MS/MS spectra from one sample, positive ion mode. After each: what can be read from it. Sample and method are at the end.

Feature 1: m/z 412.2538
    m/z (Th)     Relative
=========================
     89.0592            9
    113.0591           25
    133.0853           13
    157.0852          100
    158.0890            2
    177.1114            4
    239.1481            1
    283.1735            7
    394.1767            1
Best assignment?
Ion formula probably C18H38NO9+. RT 4.6 min.
Chance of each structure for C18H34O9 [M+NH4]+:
- C#COCCOCCOCCOCCOCCOCCOCCOCCO, p=14%
- none of these, p=86%
Peaks:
- 89.0592 C4H9O2+
- 113.0591 C6H9O2+
- 157.0852 C8H13O3+
- 283.1735 C12H27O7+

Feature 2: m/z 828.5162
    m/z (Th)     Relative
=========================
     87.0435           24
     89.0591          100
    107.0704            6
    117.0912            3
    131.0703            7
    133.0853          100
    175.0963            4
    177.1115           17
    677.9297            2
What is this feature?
[M+NH4]+ of C36H74O19, probably OCCOCCOCCOCCOCCOCCOCCOCCOCCOCCOCCOCCOCCOCCOCCOCCOCCOCCO. Class: Organooxygen compounds. RT 4.7 min.
Chance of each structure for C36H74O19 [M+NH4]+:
- OCCOCCOCCOCCOCCOCCOCCOCCOCCOCCOCCOCCOCCOCCOCCOCCOCCOCCO, p=70%
- none of these, p=30%
Peaks:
- 87.0435 C4H7O2+
- 89.0591 C4H9O2+ (*CCOCCO)
- 107.0704 C4H11O3+ (*OCCOCCO)
- 131.0703 C6H11O3+
- 175.0963 C8H15O4+
- 177.1115 C8H17O4+ (*CCOCCOCCOCCO)

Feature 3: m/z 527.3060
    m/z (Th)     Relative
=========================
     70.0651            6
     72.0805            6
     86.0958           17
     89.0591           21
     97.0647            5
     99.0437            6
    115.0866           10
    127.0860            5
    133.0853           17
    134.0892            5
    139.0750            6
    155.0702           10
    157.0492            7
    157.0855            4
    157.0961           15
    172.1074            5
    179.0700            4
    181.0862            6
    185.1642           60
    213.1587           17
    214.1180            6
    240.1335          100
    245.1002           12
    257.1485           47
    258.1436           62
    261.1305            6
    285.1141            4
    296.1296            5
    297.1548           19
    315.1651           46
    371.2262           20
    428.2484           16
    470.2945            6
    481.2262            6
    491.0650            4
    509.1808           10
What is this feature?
Low-mass fragments fit 172.1074 C7H14N3O2+, 157.0961 C7H13N2O2+, 157.0492 C7H9O4+, 139.0750 C8H11O2+, 127.0860 C6H11N2O+, 99.0437 C5H7O2+, 89.0591 C4H9O2+, 86.0958 C5H12N+, 72.0805 C4H10N+, 70.0651 C4H8N+. Often a marker: 89.0591 (polyethylene glycol unit), 86.0958 (leucine or isoleucine immonium); isomers are possible. RT 4.9 min.

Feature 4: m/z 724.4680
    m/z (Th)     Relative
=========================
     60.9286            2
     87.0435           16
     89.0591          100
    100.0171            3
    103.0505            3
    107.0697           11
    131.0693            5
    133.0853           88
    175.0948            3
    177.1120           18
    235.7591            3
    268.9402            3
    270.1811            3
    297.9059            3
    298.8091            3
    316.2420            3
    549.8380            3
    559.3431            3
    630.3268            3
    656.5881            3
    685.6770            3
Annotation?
Ion formula probably C32H70NO16+. RT 4.4 min.
Chance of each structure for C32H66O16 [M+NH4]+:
- OCCOCCOCCOCCOCCOCCOCCOCCCCOCCOCCOCCOCCOCCOCCOCCO (in silico), p=11%
- CCOCCOCCOCCOCCOCCOCCOCCOCCOCCOCCOCCOCCOCCOCCOCCO, p=4%
- none of these, p=85%
Peaks:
- 87.0435 C4H7O2+
- 89.0591 C4H9O2+
- 107.0697 C4H11O3+
- 131.0693 C6H11O3+
- 177.1120 C8H17O4+

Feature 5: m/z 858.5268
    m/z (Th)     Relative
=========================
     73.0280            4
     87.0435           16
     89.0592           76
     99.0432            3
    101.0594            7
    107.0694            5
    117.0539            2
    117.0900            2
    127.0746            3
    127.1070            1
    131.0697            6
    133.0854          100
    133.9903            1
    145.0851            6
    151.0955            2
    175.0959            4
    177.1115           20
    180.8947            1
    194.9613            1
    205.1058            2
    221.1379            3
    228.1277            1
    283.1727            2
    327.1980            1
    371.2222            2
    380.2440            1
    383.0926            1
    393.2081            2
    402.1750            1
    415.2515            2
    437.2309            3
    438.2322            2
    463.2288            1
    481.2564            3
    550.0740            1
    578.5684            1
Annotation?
Ion formula probably C37H80NO20+. RT 4.5 min.
Peaks:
- 73.0280 C3H5O2+
- 87.0435 C4H7O2+
- 89.0592 C4H9O2+
- 101.0594 C5H9O2+
- 107.0694 C4H11O3+
- 131.0697 C6H11O3+
- 145.0851 C7H13O3+
- 177.1115 C8H17O4+

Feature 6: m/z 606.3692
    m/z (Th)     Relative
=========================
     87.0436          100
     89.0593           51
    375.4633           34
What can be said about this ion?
C26H56NO14+; most likely C26H52O14 as [M+NH4]+. No structure assigned. This scan alone may not settle the call. RT 4.8 min.
Chance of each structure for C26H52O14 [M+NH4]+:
- CC(=O)OCCOCCOCCOCCOCCOCCOCCOCCOCCOCCOCCOCCO (in silico), p=21%
- none of these, p=79%
Peaks:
- 87.0436 C4H7O2+
- 89.0593 C4H9O2+

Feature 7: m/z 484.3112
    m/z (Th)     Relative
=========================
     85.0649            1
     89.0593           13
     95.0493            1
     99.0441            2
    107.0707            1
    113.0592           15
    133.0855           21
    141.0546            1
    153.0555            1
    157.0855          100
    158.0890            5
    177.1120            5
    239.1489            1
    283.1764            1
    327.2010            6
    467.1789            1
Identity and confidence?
Low-mass fragments fit 157.0855 C8H13O3+, 113.0592 C6H9O2+, 89.0593 C4H9O2+. RT 4.8 min.

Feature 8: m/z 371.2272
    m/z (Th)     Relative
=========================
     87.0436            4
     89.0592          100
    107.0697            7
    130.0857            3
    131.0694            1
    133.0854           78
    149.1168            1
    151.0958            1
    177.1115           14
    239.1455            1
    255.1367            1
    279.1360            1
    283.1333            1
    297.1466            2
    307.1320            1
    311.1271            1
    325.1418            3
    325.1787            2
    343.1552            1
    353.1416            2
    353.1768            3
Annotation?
Tentatively Octaethylene glycol, OCCOCCOCCOCCOCCOCCOCCOCCO (C16H34O9, [M+H]+). Class: Organooxygen compounds. RT 4.7 min.
Chance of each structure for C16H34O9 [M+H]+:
- Octaethylene glycol, OCCOCCOCCOCCOCCOCCOCCOCCO, p=57%
- none of these, p=43%
Peaks:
- 87.0436 C4H7O2+
- 89.0592 C4H9O2+
- 107.0697 C4H11O3+
- 177.1115 C8H17O4+

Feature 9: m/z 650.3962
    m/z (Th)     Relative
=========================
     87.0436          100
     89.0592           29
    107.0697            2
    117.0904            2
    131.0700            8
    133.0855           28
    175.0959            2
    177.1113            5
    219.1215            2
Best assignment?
[M+NH4]+ of C28H56O15, probably CC(=O)OCCOCCOCCOCCOCCOCCOCCOCCOCCOCCOCCOCCOCCO. Class: Carboxylic acids and derivatives. RT 4.9 min.
Chance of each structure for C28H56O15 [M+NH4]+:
- CC(=O)OCCOCCOCCOCCOCCOCCOCCOCCOCCOCCOCCOCCOCCO, p=75%
- none of these, p=25%
Peaks:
- 87.0436 C4H7O2+
- 89.0592 C4H9O2+
- 131.0700 C6H11O3+
- 177.1113 C8H17O4+

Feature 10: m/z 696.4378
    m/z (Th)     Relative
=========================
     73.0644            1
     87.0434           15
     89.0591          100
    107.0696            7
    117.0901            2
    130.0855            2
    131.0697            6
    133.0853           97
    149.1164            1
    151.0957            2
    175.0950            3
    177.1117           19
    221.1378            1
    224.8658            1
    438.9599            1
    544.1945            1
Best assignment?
[M+NH4]+ of C30H62O16, probably HO-PEG15-OH, OCCOCCOCCOCCOCCOCCOCCOCCOCCOCCOCCOCCOCCOCCOCCO. RT 4.4 min.
Chance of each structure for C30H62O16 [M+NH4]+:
- HO-PEG15-OH, OCCOCCOCCOCCOCCOCCOCCOCCOCCOCCOCCOCCOCCOCCOCCO, p=89%
- none of these, p=11%
Peaks:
- 87.0434 C4H7O2+
- 89.0591 C4H9O2+ (*CCOCCO)
- 107.0696 C4H11O3+ (*OCCOCCO)
- 131.0697 C6H11O3+
- 177.1117 C8H17O4+ (*CCOCCOCCOCCO)

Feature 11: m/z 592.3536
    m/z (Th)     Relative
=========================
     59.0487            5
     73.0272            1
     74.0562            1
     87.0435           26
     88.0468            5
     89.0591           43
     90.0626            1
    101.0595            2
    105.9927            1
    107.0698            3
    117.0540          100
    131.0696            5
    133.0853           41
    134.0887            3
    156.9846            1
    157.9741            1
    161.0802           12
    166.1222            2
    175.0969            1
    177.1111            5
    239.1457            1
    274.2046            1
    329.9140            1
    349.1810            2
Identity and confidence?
[M+NH4]+ of C25H50O14, probably COC(=O)COCCOCCOCCOCCOCCOCCOCCOCCOCCOCCOCCO. Class: Carboxylic acids and derivatives. RT 4.6 min.
Chance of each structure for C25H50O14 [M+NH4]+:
- COC(=O)COCCOCCOCCOCCOCCOCCOCCOCCOCCOCCOCCO, p=73%
- none of these, p=27%
Peaks:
- 59.0487 C3H7O+
- 87.0435 C4H7O2+
- 89.0591 C4H9O2+ (*CCOCCO)
- 117.0540 C5H9O3+
- 131.0696 C6H11O3+
- 161.0802 C7H13O4+
- 177.1111 C8H17O4+ (*CCOCCOCCOCCO)

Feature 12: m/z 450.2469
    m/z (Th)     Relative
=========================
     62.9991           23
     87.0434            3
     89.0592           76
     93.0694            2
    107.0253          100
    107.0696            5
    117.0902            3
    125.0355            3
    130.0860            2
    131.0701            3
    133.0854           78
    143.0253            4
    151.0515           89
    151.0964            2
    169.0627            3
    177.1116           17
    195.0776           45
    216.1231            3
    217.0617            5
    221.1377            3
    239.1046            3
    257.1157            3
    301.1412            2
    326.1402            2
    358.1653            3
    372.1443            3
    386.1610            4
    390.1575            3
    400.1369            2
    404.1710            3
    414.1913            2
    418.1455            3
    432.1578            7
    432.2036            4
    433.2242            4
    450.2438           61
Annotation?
Tentatively OCCOCCOCCOCCOCCOCCOCCOCCOCCCl (C18H37ClO9, [M+NH4]+). RT 4.8 min.
Chance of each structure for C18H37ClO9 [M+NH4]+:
- OCCOCCOCCOCCOCCOCCOCCOCCOCCCl, p=64%
- none of these, p=36%
Peaks:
- 62.9991 C2H4Cl+
- 89.0592 C4H9O2+
- 107.0253 C4H8ClO+
- 107.0696 C4H11O3+
- 151.0515 C6H12ClO2+
- 177.1116 C8H17O4+
- 195.0776 C8H16ClO3+
- 217.0617 C10H14ClO3+
- 450.2438 C18H41ClNO9+ (precursor)

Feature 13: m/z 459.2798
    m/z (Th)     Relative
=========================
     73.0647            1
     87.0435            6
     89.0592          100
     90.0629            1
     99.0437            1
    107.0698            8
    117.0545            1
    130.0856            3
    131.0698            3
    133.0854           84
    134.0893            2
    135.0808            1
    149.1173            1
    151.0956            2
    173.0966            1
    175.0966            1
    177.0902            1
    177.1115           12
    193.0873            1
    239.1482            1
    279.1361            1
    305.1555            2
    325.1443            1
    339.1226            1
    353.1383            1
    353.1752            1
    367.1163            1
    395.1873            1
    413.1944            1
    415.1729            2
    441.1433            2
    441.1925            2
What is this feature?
[M+H]+ of C20H42O11, probably decaethylene glycol, OCCOCCOCCOCCOCCOCCOCCOCCOCCOCCO. Class: Organooxygen compounds. RT 5.1 min.
Chance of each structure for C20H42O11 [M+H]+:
- decaethylene glycol, OCCOCCOCCOCCOCCOCCOCCOCCOCCOCCO, p=71%
- none of these, p=29%
Peaks:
- 87.0435 C4H7O2+
- 89.0592 C4H9O2+ (*CCOCCO)
- 107.0698 C4H11O3+ (*OCCOCCO)
- 177.1115 C8H17O4+ (*CCOCCOCCOCCO)

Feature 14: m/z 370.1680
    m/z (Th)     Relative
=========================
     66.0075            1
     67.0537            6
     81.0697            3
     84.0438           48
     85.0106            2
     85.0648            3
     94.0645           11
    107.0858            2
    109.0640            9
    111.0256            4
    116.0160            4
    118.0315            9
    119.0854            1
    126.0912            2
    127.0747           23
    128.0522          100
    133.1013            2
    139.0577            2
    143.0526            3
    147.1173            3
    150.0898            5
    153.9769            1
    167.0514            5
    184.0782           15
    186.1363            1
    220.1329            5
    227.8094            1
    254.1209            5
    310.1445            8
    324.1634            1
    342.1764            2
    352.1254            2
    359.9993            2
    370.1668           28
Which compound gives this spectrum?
C18H28NO5S+; most likely C18H27NO5S as [M+H]+. No structure assigned. RT 5.3 min.
Peaks:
- 67.0537 C5H7+
- 84.0438 C4H6NO+
- 94.0645 C6H8N+
- 109.0640 C7H9O+
- 118.0315 C4H8NOS+
- 127.0747 C7H11O2+
- 128.0522 C6H10NS+
- 150.0898 C9H12NO+
- 167.0514 C9H11OS+
- 184.0782 C9H14NOS+
- 220.1329 C13H18NO2+
- 370.1668 C18H28NO5S+ (precursor)

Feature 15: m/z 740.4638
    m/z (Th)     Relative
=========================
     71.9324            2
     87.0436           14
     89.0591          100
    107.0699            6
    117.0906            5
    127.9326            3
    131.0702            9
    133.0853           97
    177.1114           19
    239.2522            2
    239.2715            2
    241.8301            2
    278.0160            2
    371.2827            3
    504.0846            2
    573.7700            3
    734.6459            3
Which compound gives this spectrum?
[M+NH4]+ of C32H66O17, probably HO-PEG16-OH, OCCOCCOCCOCCOCCOCCOCCOCCOCCOCCOCCOCCOCCOCCOCCOCCO. Class: Organooxygen compounds. RT 4.5 min.
Chance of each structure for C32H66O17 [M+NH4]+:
- HO-PEG16-OH, OCCOCCOCCOCCOCCOCCOCCOCCOCCOCCOCCOCCOCCOCCOCCOCCO, p=83%
- none of these, p=17%
Peaks:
- 87.0436 C4H7O2+
- 89.0591 C4H9O2+ (*CCOCCO)
- 107.0699 C4H11O3+ (*OCCOCCO)
- 117.0906 C6H13O2+
- 131.0702 C6H11O3+
- 177.1114 C8H17O4+ (*CCOCCOCCOCCO)

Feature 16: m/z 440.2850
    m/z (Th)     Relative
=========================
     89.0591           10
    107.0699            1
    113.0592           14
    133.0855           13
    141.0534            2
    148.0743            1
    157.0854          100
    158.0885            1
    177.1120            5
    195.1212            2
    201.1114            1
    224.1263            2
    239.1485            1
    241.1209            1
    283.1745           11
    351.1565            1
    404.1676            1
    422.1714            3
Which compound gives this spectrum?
Ion formula probably C20H42NO9+. RT 4.6 min.
Chance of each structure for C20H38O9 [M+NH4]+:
- C=C(C)C(=O)OCCOCCOCCOCCOCCOCC(C)OCC(C)O, p=11%
- none of these, p=89%
Peaks:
- 89.0591 C4H9O2+
- 113.0592 C6H9O2+
- 157.0854 C8H13O3+
- 177.1120 C8H17O4+
- 283.1745 C12H27O7+

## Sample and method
Source given for the study: environmental samples
Instrument: LTQ Orbitrap Elite
Sample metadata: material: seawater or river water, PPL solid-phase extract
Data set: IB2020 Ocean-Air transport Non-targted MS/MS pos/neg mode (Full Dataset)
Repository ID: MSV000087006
